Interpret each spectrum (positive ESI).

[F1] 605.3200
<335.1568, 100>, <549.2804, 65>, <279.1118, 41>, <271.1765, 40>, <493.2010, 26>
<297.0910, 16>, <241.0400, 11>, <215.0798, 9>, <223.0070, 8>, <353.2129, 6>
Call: [M+H]+ of C33H50O6P2, probably Bis (2,4-di-tert-butylphenyl) pentaerythritol diphosphite, CC(C)(C)c1ccc(OP2OCC3(CO2)COP(Oc2ccc(C(C)(C)C)cc2C(C)(C)C)OC3)c(C(C)(C)C)c1. Class: Benzene and substituted derivatives. A better scan would help confirm this. Observed at 52.6 min.
Structure candidates for C33H50O6P2 [M+H]+, most likely first: Bis (2,4-di-tert-butylphenyl) pentaerythritol diphosphite, CC(C)(C)c1ccc(OP2OCC3(CO2)COP(Oc2ccc(C(C)(C)C)cc2C(C)(C)C)OC3)c(C(C)(C)C)c1 0.73 | something else 0.27

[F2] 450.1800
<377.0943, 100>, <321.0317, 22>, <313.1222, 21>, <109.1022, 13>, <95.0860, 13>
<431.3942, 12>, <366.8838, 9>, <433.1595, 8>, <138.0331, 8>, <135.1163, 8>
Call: By mass alone: 109.1022 C8H13+, 95.0860 C7H11+. No formula scored well. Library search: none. Observed at 52.6 min.

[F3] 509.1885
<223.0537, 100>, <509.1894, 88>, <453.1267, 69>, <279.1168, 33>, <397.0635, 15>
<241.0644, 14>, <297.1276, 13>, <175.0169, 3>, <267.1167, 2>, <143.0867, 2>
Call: Likely metal adduct ion. Observed at 52.6 min.

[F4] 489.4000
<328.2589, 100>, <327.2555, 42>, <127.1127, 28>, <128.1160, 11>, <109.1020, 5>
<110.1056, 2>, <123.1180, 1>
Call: By mass alone: 127.1127 C8H15O+, 109.1020 C8H13+. No formula scored well. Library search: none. Observed at 55.3 min.

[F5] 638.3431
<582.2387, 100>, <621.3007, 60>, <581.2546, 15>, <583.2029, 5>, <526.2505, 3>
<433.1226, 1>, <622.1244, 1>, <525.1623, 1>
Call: Tentative composition C33H54NO7P2+. This ion alone may not settle the call. Much of the strong signal is not assigned to this ion. Observed at 56.0 min.

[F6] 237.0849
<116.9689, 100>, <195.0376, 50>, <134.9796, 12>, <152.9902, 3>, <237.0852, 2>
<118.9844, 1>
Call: Probably not a sample metabolite as such: calcium adduct ion, CaC8H21O3S+. Observed at 56.4 min.

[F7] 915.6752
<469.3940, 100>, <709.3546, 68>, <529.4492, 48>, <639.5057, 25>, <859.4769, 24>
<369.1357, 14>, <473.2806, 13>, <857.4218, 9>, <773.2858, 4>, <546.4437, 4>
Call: Tentative composition C56H92NaO8+. Observed at 57.9 min.

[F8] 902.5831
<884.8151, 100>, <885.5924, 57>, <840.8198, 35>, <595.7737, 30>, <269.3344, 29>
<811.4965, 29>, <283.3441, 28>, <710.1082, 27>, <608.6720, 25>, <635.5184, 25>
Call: Tentative composition C47H85NO13P+. Observed at 58.5 min.

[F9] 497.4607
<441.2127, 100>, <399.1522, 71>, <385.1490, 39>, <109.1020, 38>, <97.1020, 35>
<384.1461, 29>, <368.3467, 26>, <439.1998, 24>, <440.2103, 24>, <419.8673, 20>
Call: By mass alone: 109.1020 C8H13+, 97.1020 C7H13+. No formula scored well. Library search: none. Observed at 58.7 min.

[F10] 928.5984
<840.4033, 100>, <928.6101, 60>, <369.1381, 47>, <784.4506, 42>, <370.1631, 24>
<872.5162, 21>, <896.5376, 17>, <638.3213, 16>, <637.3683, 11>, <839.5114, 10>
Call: Tentative composition C49H87NO13P+. Observed at 59.6 min.

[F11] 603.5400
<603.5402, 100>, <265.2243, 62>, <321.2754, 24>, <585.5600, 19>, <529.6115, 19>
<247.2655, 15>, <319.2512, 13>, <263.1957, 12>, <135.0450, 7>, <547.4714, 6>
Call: The ion is C39H71O4+. A better scan would help confirm this. Much of the strong signal is not assigned to this ion. Observed at 60.1 min.

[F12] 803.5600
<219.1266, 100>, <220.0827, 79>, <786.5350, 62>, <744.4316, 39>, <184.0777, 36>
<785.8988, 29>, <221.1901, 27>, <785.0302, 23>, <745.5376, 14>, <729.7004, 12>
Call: Neutral losses: NH3 to 786.5350. Tentative composition C42H80N2O10P+. Observed at 60.9 min.

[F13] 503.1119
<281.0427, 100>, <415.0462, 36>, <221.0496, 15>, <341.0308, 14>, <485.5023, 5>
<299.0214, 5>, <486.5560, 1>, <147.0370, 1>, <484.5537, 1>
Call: Likely siloxane background ion. A better scan would help confirm this. Observed at 63.3 min.

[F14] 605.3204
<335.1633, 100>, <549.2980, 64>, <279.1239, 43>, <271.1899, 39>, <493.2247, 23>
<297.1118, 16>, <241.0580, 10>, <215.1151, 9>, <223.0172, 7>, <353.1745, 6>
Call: The ion is C33H51O6P2+. A better scan would help confirm this. Observed at 63.8 min.

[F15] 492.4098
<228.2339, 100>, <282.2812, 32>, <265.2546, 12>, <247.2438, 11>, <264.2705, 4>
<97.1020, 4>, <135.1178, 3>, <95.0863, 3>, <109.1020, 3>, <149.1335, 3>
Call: Formula candidates: C30H54NO4+ (100% of fragment height). The first would be C30H53NO4 as [M+H]+. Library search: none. Observed at 66.4 min.

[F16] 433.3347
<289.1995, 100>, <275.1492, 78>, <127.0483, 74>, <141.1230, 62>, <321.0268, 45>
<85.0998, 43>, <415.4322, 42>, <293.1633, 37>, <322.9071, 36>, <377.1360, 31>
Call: Tentative composition C27H45O4+. Much of the strong signal is not assigned to this ion. Observed at 66.7 min.

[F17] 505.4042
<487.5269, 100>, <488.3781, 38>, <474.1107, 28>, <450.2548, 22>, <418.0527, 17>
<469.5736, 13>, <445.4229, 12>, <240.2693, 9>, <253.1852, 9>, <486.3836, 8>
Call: Neutral losses: NH3 to 488.3781. Tentative composition C30H53N2O4+. Observed at 67.6 min.

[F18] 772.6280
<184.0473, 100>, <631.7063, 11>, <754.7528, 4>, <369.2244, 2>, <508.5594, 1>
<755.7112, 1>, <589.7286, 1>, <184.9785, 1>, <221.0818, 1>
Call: Tentative composition C44H87NO7P+. Much of the strong signal is not assigned to this ion. Observed at 67.9 min.

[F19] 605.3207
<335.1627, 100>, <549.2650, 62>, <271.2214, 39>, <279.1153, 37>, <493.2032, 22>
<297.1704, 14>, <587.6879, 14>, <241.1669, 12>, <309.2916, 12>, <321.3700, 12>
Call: The ion is C33H51O6P2+. A better scan would help confirm this. Observed at 68.2 min.

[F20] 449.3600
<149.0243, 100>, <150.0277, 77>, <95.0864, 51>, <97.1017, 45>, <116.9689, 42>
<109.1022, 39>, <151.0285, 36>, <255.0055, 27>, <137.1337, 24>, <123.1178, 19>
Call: By mass alone: 109.1022 C8H13+, 97.1017 C7H13+, 95.0864 C7H11+. No formula scored well. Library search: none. Observed at 69.0 min.

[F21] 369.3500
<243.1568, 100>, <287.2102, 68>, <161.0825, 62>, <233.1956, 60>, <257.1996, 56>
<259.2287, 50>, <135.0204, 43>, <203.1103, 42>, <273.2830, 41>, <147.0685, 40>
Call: By mass alone: 161.0825 C7H13O4+. No formula scored well. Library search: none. Observed at 71.0 min.

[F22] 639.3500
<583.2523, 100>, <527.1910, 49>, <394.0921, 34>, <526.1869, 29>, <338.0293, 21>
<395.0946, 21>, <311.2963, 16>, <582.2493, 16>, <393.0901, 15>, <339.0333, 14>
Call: No formula scored well. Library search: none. Observed at 71.5 min.

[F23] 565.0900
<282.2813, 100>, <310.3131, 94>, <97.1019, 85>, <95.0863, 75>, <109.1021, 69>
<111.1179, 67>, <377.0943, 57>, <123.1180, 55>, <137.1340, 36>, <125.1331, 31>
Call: By mass alone: 109.1021 C8H13+, 97.1019 C7H13+, 95.0863 C7H11+. No formula scored well. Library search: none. Observed at 71.7 min.

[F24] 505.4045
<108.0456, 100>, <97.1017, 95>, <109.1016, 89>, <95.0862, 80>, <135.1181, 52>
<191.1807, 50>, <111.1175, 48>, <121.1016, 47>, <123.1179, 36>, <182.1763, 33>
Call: By mass alone: 109.1016 C8H13+, 108.0456 C6H6NO+, 97.1017 C7H13+. Formula candidates: C30H53N2O4+ (69% of fragment height). The first would be C30H52N2O4 as [M+H]+. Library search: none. Observed at 71.9 min.

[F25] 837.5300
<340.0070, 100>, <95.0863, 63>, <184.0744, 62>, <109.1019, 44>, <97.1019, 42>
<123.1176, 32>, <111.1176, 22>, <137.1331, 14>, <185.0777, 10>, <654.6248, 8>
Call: By mass alone: 109.1019 C8H13+, 97.1019 C7H13+, 95.0863 C7H11+. No formula scored well. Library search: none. Observed at 72.4 min.

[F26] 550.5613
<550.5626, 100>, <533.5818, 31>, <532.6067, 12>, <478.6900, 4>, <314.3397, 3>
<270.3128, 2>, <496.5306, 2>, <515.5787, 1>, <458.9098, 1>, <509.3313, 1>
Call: Tentative composition C36H72NO2+. A better scan would help confirm this. Observed at 72.7 min.

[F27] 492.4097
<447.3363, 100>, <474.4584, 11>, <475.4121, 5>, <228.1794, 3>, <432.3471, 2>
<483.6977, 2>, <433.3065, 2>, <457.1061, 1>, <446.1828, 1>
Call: Formula candidates: C30H54NO4+ (42% of fragment height). The first would be C30H53NO4 as [M+H]+. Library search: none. Observed at 73.3 min.

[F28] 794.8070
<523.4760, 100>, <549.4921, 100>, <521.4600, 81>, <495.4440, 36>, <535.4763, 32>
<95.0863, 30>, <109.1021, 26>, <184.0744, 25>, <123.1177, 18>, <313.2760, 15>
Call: By mass alone: 123.1177 C9H15+, 109.1021 C8H13+, 95.0863 C7H11+. No formula scored well. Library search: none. Observed at 73.3 min.

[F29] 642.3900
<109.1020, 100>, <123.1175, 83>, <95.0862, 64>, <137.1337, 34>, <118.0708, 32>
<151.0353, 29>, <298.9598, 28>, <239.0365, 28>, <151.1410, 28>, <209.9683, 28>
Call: Tentative composition C33H56NO11+. Observed at 73.4 min.

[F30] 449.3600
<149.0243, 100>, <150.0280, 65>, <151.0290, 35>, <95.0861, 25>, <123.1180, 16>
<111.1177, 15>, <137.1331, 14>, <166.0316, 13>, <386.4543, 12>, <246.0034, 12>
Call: By mass alone: 123.1180 C9H15+, 111.1177 C8H15+, 95.0861 C7H11+. No formula scored well. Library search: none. Observed at 74.4 min.

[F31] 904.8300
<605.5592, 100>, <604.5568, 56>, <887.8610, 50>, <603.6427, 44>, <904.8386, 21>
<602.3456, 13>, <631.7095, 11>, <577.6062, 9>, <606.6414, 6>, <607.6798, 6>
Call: The ion is C57H108NO6+. What was isolated is the M+2 isotope of that ion. Observed at 74.7 min.

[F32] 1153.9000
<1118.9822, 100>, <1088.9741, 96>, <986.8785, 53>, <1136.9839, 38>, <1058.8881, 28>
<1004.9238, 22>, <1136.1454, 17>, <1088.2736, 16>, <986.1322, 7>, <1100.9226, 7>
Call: Tentative composition C69H122N2O9P+. Much of the strong signal is not assigned to this ion. Observed at 75.0 min.

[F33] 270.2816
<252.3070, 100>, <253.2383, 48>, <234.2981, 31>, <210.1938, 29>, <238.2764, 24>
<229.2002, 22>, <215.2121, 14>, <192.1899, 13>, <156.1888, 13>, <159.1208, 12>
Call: Tentative composition C17H36NO+. Observed at 76.0 min.

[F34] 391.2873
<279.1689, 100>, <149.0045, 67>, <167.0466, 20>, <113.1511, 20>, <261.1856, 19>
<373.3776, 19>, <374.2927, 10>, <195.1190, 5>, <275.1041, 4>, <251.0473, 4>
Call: Tentative composition C24H39O4+. Much of the strong signal is not assigned to this ion. Observed at 77.0 min.

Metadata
Species: Mus musculus
Instrument: LTQ Orbitrap Velos
Preparation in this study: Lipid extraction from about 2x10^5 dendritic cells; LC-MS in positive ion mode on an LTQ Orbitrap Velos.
Sample: material: dendritic cells; treatment: West Nile virus wild type (WNV-NY); time: 8 h; method: lipidomics, positive mode, LTQ Orbitrap Velos
Project: Mouse dendritic cell lipidome response to wild-type West Nile virus (WNV-NY)
